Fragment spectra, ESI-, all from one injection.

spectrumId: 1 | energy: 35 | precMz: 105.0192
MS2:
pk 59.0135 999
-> The ion is C3H5O4-. This scan alone may not settle the call. (p = 0.98). Retention 15.5 min.
Assigned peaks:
59.0135 C2H3O2- (CH2O2 lost)

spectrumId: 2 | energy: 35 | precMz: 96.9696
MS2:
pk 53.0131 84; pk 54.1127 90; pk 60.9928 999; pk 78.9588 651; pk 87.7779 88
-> CH2ClO3-; most likely CH3ClO3 as [M-H]-. No structure assigned. This scan alone may not settle the call. (p = 0.79). Retention 15.5 min.
Assigned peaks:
78.9588 CClO2- (H2O lost)
60.9928 CHO3- (HCl lost)
Candidates, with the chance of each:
23% chloromethanetriol, OC(O)(O)Cl as [M-H]-
6% Carbonic acid, O=C(O)O as [M+Cl]-
71% none of these

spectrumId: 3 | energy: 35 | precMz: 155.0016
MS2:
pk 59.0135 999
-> Ion formula probably C3H7O5S-. The call may need more than this one scan. (p = 0.78). Retention 15.5 min.
Assigned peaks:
59.0135 C2H3O2- (CH4O3S lost)
Candidates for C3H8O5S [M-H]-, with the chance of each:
45% LLQ, O=S(=O)(O)CC(O)CO
3% 2,2-dihydroxypropane-1-sulfonic acid, CC(O)(O)CS(=O)(=O)O
52% none of these

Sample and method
Species: Vibrio cholerae
Instrument: Thermo Fusion Orbitrap
Run details: material: bacterial cells; method: hilic neg; strain: N16961 background; sample source: Bacterial origin; factor: mutanat
Project: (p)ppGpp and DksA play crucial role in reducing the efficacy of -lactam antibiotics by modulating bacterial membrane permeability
